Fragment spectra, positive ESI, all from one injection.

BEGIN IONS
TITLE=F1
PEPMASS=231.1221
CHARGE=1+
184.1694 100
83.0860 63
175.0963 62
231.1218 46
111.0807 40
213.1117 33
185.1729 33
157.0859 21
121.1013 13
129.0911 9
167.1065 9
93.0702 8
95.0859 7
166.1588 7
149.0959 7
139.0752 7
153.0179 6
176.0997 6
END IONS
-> Likely formula C11H18O5 ([M+H]+, ion C11H19O5+). Retention 2.3 min.
Ranked candidates for C11H18O5 [M+H]+: 8-(oxiran-2-ylmethoxy)-8-oxooctanoic acid, O=C(O)CCCCCCC(=O)OCC1CO1, p=23% | none of these, p=77%
Peak assignments: 83.0860 C6H11+ | 93.0702 C7H9+ | 95.0859 C7H11+ | 111.0807 C7H11O+ | 121.1013 C9H13+ | 129.0911 C7H13O2+ | 139.0752 C8H11O2+ loss of C3H8O3 | 149.0959 C10H13O+ loss of CH6O4 | 157.0859 C8H13O3+ loss of C3H6O2 | 167.1065 C10H15O2+ loss of CH2O2 + H2O | 175.0963 C8H15O4+ loss of C3H4O | 213.1117 C11H17O4+ loss of H2O | 231.1218 precursor

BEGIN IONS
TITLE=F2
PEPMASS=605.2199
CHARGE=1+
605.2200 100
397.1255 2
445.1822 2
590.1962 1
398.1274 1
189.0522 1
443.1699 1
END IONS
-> [M+Na]+ of C28H38O13; probably Lyoniresinol 9'-glucoside, COc1cc(C2c3c(cc(OC)c(O)c3OC)CC(CO)C2COC2OC(CO)C(O)C(O)C2O)cc(OC)c1O or a near isomer. Likely class: Lignan glycosides. Retention 2.3 min.
Ranked candidates for C28H38O13 [M+Na]+: Lyoniresinol 9'-glucoside, COc1cc(C2c3c(cc(OC)c(O)c3OC)CC(CO)C2COC2OC(CO)C(O)C(O)C2O)cc(OC)c1O, p=79% | Lyoniresinol 9-glucoside, COc1cc(C2c3c(cc(OC)c(O)c3OC)CC(COC3OC(CO)C(O)C(O)C3O)C2CO)cc(OC)c1O, p=8% | none of these, p=13%
Peak assignments: 189.0522 C9H10NaO3+ | 397.1255 C20H22NaO7+ | 443.1699 C24H27O8+ | 445.1822 C22H30NaO8+ | 590.1962 C27H35NaO13+• | 605.2200 precursor

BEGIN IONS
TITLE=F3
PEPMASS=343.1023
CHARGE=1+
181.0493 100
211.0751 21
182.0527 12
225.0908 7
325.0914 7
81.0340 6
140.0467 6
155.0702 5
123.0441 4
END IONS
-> [M+H-H2O]+ of C15H20O10; a weak lead is COc1cc(C(=O)OCC2OC(O)C(O)C(O)C2O)cc(OC)c1O or something close to it. Retention 2.4 min.
Ranked candidates for C15H20O10 [M+H-H2O]+: COc1cc(C(=O)OCC2OC(O)C(O)C(O)C2O)cc(OC)c1O, p=38% | Benzoic acid + 1O, 2MeO, O-Hex, COc1cc(C(=O)OC2OC(CO)C(O)C(O)C2O)cc(OC)c1O, p=6% | none of these, p=56%
Peak assignments: 81.0340 C5H5O+ | 123.0441 C7H7O2+ | 155.0702 C8H11O3+ | 181.0493 C9H9O4+ | 211.0751 C14H11O2+ | 325.0914 C15H17O8+ loss of H2O

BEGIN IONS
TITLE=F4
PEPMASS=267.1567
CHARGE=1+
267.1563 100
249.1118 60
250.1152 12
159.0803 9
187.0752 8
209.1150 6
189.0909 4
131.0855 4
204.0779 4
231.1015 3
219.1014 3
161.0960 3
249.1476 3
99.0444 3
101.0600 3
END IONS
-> Composition C13H24NaO4+; not identified further. This scan alone may not settle the call. Retention 2.4 min.

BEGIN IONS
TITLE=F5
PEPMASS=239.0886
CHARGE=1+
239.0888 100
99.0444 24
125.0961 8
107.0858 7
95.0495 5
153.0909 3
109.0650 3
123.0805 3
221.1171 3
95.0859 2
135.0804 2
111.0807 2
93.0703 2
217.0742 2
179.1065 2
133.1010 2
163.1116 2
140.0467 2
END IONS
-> Likely formula C10H16O5 ([M+Na]+, ion C10H16NaO5+). Retention 2.4 min.
Peak assignments: 93.0703 C7H9+ | 95.0495 C6H7O+ | 95.0859 C7H11+ | 99.0444 C5H7O2+ | 107.0858 C8H11+ | 109.0650 C7H9O+ | 111.0807 C7H11O+ | 123.0805 C8H11O+ | 125.0961 C8H13O+ | 135.0804 C9H11O+ | 153.0909 C9H13O2+ loss of CH3NaO3 | 239.0888 precursor

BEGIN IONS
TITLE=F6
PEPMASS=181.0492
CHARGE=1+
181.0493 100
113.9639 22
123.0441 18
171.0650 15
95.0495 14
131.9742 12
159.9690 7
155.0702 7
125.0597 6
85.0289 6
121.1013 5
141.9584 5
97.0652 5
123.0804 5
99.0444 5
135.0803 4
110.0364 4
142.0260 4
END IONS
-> Composition C9H9O4+; not identified further. May be an in-source fragment. Retention 2.4 min.

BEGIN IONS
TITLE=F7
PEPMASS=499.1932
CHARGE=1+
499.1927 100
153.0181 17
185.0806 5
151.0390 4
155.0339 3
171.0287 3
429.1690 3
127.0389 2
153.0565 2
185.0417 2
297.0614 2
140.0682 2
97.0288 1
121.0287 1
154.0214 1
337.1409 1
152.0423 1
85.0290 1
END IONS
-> Likely formula C25H32O9 ([M+Na]+, ion C25H32NaO9+). This scan alone may not settle the call. Retention 2.4 min.
Peak assignments: 85.0290 C4H5O2+ | 97.0288 C5H5O2+ | 121.0287 C7H5O2+ | 127.0389 C6H7O3+ | 151.0390 C8H7O3+ | 153.0181 C7H5O4+ | 155.0339 C7H7O4+ | 171.0287 C7H7O5+ | 185.0417 C6H10NaO5+ | 185.0806 C9H13O4+ | 297.0614 C13H13O8+ | 337.1409 C19H22NaO4+ | 499.1927 precursor

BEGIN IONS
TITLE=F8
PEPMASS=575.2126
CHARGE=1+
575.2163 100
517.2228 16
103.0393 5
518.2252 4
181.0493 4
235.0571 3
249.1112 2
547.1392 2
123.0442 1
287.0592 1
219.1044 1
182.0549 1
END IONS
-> Low-mass fragments fit 123.0442 C7H7O2+, 103.0393 C4H7O3+. Retention 2.4 min.

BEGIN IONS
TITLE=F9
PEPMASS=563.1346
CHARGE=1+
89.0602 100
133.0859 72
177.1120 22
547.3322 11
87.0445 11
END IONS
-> [M+Na]+ of C24H28O14; a weak lead is COc1cc(C(=O)OCC2OC(Oc3c(OC)cc(C(=O)O)cc3OC)C(O)C(O)C2O)cc(OC)c1O or something close to it. Retention 2.4 min.
Ranked candidates for C24H28O14 [M+Na]+: COc1cc(C(=O)OCC2OC(Oc3c(OC)cc(C(=O)O)cc3OC)C(O)C(O)C2O)cc(OC)c1O, p=41% | COc1cc(C(=O)OCC2OC(OC(=O)c3cc(OC)c(O)c(OC)c3)C(O)C(O)C2O)cc(OC)c1O, p=12% | none of these, p=47%
Peak assignments: 87.0445 C4H7O2+ | 89.0602 C4H9O2+ | 133.0859 C6H13O3+ | 177.1120 C8H17O4+

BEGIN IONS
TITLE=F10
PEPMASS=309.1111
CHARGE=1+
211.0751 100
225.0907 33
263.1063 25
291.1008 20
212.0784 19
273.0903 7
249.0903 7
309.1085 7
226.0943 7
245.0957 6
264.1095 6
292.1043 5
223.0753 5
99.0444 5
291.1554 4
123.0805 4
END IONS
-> Tentative composition C19H17O4+. Retention 2.4 min.
Ranked candidates for C19H16O4 [M+H]+: O=C1C=Cc2ccc(O)c(c2)-c2cc(ccc2O)CCC(=O)C1 (in silico), p=7% | O=C1C=CC(=O)Cc2ccc(O)c(c2)-c2cc(ccc2O)CC1 (in silico), p=4% | none of these, p=89%
Peak assignments: 99.0444 C5H7O2+ | 123.0805 C8H11O+ | 211.0751 C14H11O2+ loss of C5H6O2 | 223.0753 C15H11O2+ loss of C4H6O2 | 225.0907 C15H13O2+ loss of C4H4O2 | 245.0957 C18H13O+ loss of CH2O2 + H2O | 249.0903 C17H13O2+ loss of C2H4O2 | 263.1063 C18H15O2+ loss of CH2O2 | 273.0903 C19H13O2+ loss of 2 H2O | 291.1008 C19H15O3+ loss of H2O | 309.1085 precursor

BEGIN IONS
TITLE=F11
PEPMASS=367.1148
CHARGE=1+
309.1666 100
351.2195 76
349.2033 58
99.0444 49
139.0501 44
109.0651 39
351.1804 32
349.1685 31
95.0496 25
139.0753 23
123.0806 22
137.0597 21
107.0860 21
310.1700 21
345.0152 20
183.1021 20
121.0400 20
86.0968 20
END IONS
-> Low-mass fragments fit 139.0501 C6H7N2O2+, 123.0806 C8H11O+, 109.0651 C7H9O+, 107.0860 C8H11+, 99.0444 C5H7O2+, 95.0496 C6H7O+, 86.0968 C5H12N+. Retention 2.4 min.

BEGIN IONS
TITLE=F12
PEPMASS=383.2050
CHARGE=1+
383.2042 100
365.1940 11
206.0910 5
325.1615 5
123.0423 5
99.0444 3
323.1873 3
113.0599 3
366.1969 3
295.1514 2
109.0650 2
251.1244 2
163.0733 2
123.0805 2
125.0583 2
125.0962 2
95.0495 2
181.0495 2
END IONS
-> Tentative composition C18H32NaO7+. This scan alone may not settle the call. Retention 2.4 min.
Peak assignments: 95.0495 C6H7O+ | 99.0444 C5H7O2+ | 109.0650 C7H9O+ | 113.0599 C6H9O2+ | 123.0423 C5H8NaO2+ | 123.0805 C8H11O+ | 125.0583 C5H10NaO2+ | 125.0962 C8H13O+ | 163.0733 C8H12NaO2+ | 181.0495 C9H9O4+ | 251.1244 C12H20NaO4+ | 295.1514 C14H24NaO5+ loss of C4H8O2 | 325.1615 C15H26NaO6+ loss of C3H6O | 365.1940 C18H30NaO6+ loss of H2O | 383.2042 precursor

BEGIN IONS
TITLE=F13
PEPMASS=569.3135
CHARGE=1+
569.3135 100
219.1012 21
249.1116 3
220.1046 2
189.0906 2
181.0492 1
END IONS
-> Likely dodecaethylene glycol, OCCOCCOCCOCCOCCOCCOCCOCCOCCOCCOCCOCCO (C24H50O13, [M+Na]+). Likely class: Organooxygen compounds. This ion alone may not settle the call. Retention 2.4 min.
Peak assignments: 181.0492 C9H9O4+ | 189.0906 C12H13O2+ | 219.1012 C13H15O3+ | 249.1116 C14H17O4+ | 569.3135 precursor

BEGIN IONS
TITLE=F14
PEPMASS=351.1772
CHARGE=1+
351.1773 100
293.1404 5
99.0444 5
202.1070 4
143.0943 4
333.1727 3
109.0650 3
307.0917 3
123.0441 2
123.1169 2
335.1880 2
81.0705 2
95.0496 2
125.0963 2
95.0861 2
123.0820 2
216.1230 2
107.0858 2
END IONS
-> Low-mass fragments fit 125.0963 C8H13O+, 123.1169 C9H15+, 123.0441 C7H7O2+, 109.0650 C7H9O+, 107.0858 C8H11+, 99.0444 C5H7O2+, 95.0861 C7H11+, 95.0496 C6H7O+, 81.0705 C6H9+. Retention 2.4 min.

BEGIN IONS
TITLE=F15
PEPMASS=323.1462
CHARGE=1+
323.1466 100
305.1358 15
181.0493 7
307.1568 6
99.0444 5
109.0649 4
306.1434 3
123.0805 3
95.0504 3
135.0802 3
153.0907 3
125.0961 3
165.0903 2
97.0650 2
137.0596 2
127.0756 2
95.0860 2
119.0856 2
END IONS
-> Likely formula C15H24O6 ([M+Na]+, ion C15H24NaO6+). This scan alone may not settle the call. Retention 2.4 min.
Peak assignments: 95.0860 C7H11+ | 97.0650 C6H9O+ | 99.0444 C5H7O2+ | 109.0649 C7H9O+ | 119.0856 C9H11+ | 123.0805 C8H11O+ | 125.0961 C8H13O+ | 127.0756 C7H11O2+ | 135.0802 C9H11O+ | 137.0596 C8H9O2+ | 153.0907 C9H13O2+ | 165.0903 C10H13O2+ | 181.0493 C9H9O4+ | 305.1358 C15H22NaO5+ loss of H2O | 306.1434 C15H23NaO5+• | 323.1466 precursor

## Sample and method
Listed for the study as a whole: Homo sapiens, environmental samples
Acquired on: Orbitrap (Q-Exactive)
Study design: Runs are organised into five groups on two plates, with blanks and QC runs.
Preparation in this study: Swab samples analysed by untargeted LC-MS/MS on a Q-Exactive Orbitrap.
Material: swab
MassIVE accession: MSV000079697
